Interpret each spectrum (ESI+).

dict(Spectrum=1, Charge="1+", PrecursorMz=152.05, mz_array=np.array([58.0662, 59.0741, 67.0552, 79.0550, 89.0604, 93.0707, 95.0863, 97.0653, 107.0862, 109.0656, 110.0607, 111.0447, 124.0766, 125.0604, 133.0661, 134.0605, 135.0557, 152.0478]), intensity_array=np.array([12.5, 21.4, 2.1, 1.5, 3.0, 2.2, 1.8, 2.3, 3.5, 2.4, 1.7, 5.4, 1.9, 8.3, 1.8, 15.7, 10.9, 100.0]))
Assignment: Fragments with one fitting formula: 89.0604 C4H9O2+. Observed at 326 s.

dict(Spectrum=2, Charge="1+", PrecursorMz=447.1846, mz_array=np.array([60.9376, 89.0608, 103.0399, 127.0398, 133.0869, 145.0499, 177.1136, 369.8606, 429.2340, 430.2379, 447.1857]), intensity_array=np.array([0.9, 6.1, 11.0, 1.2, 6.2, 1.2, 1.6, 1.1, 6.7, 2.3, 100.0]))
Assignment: Fragments with one fitting formula: 133.0869 C6H13O3+, 127.0398 C6H7O3+, 103.0399 C4H7O3+. Often a marker: 133.0869 (polyethylene glycol unit); isomers are possible. Observed at 184 s.

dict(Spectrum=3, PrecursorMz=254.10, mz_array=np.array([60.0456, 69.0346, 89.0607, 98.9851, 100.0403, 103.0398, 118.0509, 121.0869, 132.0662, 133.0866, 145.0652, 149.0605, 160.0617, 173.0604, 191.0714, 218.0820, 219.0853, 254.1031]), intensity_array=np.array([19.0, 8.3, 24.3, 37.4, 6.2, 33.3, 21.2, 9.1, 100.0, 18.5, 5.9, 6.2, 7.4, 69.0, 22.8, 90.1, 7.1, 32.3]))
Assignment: Fragments with one fitting formula: 133.0866 C6H13O3+, 132.0662 C5H10NO3+, 121.0869 C5H13O3+, 118.0509 C4H8NO3+, 103.0398 C4H7O3+, 100.0403 C4H6NO2+, 89.0607 C4H9O2+. Often a marker: 133.0866 (polyethylene glycol unit), 89.0607 (polyethylene glycol unit); isomers are possible. Observed at 260 s.

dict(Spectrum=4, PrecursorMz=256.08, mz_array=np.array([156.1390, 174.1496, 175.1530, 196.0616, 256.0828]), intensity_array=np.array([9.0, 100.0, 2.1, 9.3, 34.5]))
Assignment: Not annotated. Observed at 217 s.

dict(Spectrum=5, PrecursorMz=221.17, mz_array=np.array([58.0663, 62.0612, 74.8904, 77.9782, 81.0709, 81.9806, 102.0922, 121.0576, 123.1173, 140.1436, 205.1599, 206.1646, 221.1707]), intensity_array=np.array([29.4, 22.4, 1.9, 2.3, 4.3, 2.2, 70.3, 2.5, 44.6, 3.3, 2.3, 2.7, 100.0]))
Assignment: Fragments with one fitting formula: 102.0922 C5H12NO+. Observed at 318 s.

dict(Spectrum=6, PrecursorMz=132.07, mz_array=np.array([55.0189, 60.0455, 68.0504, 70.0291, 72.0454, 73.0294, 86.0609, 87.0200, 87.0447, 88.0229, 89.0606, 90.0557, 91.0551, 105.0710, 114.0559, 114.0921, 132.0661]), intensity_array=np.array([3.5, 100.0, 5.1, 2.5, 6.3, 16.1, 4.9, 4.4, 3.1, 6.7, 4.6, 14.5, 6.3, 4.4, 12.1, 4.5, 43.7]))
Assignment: Fragments with one fitting formula: 91.0551 C7H7+. Observed at 222 s.

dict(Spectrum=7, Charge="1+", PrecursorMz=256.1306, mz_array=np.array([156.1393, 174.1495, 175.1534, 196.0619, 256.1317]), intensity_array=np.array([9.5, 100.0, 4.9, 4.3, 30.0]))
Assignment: Fragments with one fitting formula: 174.1495 C9H20NO2+, 156.1393 C9H18NO+. Observed at 225 s.

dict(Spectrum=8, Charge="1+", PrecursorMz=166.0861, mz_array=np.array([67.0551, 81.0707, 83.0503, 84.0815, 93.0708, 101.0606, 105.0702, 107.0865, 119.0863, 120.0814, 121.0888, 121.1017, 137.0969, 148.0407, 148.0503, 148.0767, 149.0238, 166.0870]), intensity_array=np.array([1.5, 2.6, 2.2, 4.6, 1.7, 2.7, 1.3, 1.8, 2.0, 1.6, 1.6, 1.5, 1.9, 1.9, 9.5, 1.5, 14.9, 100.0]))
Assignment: Fragments with one fitting formula: 120.0814 C8H10N+, 119.0863 C9H11+, 107.0865 C8H11+, 105.0702 C8H9+, 101.0606 C5H9O2+, 93.0708 C7H9+, 84.0815 C5H10N+, 81.0707 C6H9+, 67.0551 C5H7+. Often a marker: 84.0815 (lysine or pipecolate immonium); isomers are possible. Observed at 322 s.

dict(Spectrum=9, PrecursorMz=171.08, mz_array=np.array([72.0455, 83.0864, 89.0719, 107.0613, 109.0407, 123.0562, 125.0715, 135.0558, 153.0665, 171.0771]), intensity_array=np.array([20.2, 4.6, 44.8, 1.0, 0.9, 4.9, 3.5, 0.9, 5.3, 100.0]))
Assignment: Fragments with one fitting formula: 83.0864 C6H11+. Observed at 294 s.

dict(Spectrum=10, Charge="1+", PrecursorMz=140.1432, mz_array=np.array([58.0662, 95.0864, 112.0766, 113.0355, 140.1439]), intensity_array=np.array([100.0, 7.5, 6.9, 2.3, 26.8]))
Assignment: Fragments with one fitting formula: 95.0864 C7H11+. Observed at 317 s.

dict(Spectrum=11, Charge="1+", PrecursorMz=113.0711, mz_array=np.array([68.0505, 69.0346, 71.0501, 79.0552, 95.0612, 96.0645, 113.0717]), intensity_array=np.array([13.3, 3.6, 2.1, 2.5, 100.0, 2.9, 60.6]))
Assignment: Fragments with one fitting formula: 95.0612 C5H7N2+. Observed at 328 s.

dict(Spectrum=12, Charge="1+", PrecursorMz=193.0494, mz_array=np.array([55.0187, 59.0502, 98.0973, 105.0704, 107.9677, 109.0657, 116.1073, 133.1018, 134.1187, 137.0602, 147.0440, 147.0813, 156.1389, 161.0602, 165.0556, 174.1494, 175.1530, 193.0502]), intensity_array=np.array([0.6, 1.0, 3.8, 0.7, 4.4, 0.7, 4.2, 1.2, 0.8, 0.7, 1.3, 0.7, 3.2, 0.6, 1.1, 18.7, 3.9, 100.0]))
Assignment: No confident match or formula. Observed at 326 s.

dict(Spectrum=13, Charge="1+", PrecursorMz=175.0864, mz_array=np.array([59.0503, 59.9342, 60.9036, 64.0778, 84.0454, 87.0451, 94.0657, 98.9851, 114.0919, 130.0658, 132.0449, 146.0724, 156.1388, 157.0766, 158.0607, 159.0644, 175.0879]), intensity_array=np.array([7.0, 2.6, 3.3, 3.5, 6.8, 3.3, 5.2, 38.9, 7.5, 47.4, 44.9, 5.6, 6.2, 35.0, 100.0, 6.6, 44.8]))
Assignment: Fragments with one fitting formula: 157.0766 C10H9N2+, 130.0658 C9H8N+, 94.0657 C6H8N+, 84.0454 C4H6NO+. Often a marker: 130.0658 (indole methylene); isomers are possible. Observed at 211 s.

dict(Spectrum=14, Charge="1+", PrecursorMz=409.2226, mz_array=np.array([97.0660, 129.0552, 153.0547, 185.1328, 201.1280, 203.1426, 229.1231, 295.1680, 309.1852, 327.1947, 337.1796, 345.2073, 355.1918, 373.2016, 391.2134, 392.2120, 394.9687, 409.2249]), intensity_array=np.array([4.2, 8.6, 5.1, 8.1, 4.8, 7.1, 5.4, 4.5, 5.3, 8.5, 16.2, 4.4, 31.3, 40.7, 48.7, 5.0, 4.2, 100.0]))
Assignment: Fragments with one fitting formula: 129.0552 C6H9O3+. Observed at 243 s.

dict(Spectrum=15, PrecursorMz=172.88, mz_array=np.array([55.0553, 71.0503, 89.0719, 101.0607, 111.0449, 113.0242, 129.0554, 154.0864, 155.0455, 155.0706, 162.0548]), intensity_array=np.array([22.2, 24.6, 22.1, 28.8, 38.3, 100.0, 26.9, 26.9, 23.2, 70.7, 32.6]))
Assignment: Not annotated. Observed at 315 s.

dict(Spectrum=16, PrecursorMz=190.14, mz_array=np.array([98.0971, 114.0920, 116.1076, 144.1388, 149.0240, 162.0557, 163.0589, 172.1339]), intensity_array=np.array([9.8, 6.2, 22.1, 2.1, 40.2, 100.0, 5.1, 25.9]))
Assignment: Unassigned. Observed at 297 s.

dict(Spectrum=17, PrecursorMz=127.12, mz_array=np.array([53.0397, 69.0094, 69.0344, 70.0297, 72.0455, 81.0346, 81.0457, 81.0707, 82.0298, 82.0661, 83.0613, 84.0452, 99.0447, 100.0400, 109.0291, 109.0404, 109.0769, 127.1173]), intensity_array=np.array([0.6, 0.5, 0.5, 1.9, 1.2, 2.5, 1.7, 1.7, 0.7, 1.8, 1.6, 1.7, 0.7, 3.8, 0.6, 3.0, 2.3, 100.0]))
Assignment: Not annotated. Observed at 321 s.

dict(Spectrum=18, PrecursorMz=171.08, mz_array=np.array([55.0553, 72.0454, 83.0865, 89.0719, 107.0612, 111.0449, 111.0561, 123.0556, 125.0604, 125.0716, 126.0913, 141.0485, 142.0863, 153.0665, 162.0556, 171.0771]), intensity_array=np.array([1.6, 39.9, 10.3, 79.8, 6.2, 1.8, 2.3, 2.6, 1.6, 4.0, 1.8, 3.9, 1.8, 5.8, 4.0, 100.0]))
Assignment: Fragments with one fitting formula: 83.0865 C6H11+. Observed at 316 s.

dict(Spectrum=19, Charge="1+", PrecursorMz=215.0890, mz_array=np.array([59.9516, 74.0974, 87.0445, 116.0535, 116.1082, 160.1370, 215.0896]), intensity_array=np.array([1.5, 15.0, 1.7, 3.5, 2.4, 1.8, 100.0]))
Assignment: Fragments with one fitting formula: 87.0445 C4H7O2+. Observed at 299 s.

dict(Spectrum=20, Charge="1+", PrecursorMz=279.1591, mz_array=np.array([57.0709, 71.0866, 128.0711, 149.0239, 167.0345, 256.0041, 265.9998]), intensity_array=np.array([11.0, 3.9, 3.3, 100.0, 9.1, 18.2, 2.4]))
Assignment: No annotation. Observed at 325 s.

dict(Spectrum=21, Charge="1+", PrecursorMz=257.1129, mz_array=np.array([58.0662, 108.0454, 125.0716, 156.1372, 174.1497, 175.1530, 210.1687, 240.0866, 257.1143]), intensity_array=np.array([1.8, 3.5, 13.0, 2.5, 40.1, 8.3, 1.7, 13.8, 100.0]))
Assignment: Fragments with one fitting formula: 125.0716 C6H9N2O+, 108.0454 C6H6NO+. Observed at 265 s.

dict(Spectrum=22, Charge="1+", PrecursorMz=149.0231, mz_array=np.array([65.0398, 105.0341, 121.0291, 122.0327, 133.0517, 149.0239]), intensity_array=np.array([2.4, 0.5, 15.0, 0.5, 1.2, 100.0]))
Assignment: No confident match or formula. Observed at 224 s.

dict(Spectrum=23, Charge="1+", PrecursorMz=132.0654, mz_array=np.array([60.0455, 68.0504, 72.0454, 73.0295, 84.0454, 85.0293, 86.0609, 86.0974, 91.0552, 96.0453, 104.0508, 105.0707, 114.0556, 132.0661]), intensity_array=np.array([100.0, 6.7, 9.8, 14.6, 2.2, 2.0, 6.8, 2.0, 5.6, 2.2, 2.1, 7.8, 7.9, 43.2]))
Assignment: Fragments with one fitting formula: 114.0556 C5H8NO2+, 86.0609 C4H8NO+, 68.0504 C4H6N+. Observed at 211 s.

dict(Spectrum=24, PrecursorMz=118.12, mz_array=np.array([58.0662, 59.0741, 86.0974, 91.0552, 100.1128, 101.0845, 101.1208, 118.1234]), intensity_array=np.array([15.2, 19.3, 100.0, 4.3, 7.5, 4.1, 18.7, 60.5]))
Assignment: No confident match or formula. Observed at 310 s.

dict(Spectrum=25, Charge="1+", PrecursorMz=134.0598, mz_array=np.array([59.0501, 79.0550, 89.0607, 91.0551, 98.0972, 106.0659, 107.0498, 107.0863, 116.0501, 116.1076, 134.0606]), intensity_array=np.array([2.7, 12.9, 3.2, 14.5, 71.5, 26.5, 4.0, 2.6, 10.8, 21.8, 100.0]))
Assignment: Fragments with one fitting formula: 116.0501 C8H6N+, 107.0498 C7H7O+, 106.0659 C7H8N+, 91.0551 C7H7+, 79.0550 C6H7+. Often a marker: 91.0551 (benzyl or tropylium); isomers are possible. Observed at 222 s.

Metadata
Organism: Rhodospirillales_bacterium
MS platform: Q Exactive
Preparation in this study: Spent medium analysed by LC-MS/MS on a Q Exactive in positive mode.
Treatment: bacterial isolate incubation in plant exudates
Material: spent medium
Method: Q Exactive, positive mode, LC-MS/MS
Strain: URHD0017
Data set: Avena isolates exudates uptake
MassIVE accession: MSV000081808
